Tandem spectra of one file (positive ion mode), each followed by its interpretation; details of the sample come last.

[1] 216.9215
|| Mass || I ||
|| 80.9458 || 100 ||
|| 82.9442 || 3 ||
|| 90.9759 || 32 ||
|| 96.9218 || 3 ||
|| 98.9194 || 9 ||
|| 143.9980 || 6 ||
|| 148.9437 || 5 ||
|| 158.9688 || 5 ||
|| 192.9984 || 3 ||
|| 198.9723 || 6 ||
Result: Probably not a sample metabolite as such: salt cluster ion, C2O2ClF3Na3+. Elutes at 0.3 min.

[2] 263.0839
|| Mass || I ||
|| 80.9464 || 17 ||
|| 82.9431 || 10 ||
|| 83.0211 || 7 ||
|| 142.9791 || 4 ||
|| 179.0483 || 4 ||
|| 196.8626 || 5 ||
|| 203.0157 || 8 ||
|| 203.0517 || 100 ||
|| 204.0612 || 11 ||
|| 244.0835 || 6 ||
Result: Tentative formulas, best first: C13H15N2O2S+ (44% of fragment height). Elutes at 0.3 min.

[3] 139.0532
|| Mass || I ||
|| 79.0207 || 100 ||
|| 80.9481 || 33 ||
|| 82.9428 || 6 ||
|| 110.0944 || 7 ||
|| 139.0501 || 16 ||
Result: Ion C3H11N2O2S+, likely [M+H]+ of C3H10N2O2S; structure open. Elutes at 0.3 min.

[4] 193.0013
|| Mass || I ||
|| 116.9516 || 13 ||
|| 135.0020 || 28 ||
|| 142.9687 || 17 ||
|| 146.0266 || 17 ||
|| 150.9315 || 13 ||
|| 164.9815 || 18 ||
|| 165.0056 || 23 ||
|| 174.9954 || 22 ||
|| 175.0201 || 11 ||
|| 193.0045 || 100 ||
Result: Losses from the precursor: CO to 165.0056. Elutes at 0.4 min.

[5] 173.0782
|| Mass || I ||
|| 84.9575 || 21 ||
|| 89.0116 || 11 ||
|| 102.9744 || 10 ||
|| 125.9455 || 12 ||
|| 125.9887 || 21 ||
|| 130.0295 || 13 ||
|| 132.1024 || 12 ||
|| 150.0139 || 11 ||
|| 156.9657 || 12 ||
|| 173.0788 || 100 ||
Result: Likely inorganic or metal-containing ion. This scan alone may not settle the call. Elutes at 0.6 min.

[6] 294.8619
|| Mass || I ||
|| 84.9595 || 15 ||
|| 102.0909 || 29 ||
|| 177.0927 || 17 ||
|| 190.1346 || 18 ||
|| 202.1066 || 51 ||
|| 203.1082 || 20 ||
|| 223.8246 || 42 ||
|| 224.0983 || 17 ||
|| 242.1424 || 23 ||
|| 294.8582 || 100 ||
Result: Unassigned. Elutes at 2.1 min.

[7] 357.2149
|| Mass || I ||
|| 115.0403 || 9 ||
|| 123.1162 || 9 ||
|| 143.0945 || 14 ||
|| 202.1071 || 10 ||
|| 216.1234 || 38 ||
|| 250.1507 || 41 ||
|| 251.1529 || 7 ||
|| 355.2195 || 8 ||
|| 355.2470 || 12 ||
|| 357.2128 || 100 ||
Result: Unknown. Elutes at 2.2 min.

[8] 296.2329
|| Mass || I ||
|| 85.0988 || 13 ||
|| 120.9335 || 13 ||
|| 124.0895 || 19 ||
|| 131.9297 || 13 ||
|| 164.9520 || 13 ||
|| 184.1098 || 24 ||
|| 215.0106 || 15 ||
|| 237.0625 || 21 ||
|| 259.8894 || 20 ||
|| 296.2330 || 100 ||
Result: The ion is C16H30N3O2+. This scan alone may not settle the call. Elutes at 2.4 min.

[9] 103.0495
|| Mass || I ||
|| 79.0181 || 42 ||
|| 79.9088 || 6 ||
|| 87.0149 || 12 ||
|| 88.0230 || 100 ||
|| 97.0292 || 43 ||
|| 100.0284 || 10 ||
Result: Ion formula probably C3H7N2O2+. This scan alone may not settle the call. Much of the strong signal is not assigned to this ion. Elutes at 2.4 min.

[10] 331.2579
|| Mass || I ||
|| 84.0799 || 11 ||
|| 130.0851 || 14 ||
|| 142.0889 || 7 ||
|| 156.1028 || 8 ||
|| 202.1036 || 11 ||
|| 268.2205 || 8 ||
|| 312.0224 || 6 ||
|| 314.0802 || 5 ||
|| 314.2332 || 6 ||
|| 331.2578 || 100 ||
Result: The ion is C17H35N2O4+. This scan alone may not settle the call. Elutes at 2.4 min.

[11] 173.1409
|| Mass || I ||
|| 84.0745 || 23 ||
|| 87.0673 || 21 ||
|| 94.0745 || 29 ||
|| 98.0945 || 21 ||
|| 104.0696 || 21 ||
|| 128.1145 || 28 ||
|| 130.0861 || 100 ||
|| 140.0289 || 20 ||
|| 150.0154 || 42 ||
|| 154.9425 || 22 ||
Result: No confident match or formula. Elutes at 2.5 min.

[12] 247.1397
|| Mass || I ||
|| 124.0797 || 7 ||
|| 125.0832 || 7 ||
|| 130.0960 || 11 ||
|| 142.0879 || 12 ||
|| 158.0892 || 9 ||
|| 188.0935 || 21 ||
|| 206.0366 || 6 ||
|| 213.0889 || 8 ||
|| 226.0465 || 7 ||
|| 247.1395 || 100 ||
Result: Ion formula probably C9H19N4O4+. This scan alone may not settle the call. Elutes at 2.5 min.

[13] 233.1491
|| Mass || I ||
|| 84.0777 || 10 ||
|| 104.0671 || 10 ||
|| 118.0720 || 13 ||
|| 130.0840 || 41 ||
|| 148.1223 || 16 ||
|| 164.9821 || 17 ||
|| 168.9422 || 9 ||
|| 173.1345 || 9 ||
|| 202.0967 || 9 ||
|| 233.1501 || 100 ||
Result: Ion C10H21N2O4+, likely [M+H]+ of C10H20N2O4; structure open. Elutes at 2.5 min.

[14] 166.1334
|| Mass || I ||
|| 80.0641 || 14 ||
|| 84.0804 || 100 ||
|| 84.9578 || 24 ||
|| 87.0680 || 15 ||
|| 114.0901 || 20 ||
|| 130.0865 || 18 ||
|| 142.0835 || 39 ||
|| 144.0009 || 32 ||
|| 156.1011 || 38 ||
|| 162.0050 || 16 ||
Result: Ion formula probably C9H16N3+. Much of the strong signal is not assigned to this ion. Elutes at 2.5 min.

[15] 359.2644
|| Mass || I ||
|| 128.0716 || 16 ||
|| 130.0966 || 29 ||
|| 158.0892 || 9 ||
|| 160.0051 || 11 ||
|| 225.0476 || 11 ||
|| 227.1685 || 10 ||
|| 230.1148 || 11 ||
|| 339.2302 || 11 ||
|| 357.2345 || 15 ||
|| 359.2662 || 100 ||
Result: Unassigned. Elutes at 2.5 min.

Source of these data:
Species: Mus musculus
MS platform: maXis
Project: CalTech murine model autism study
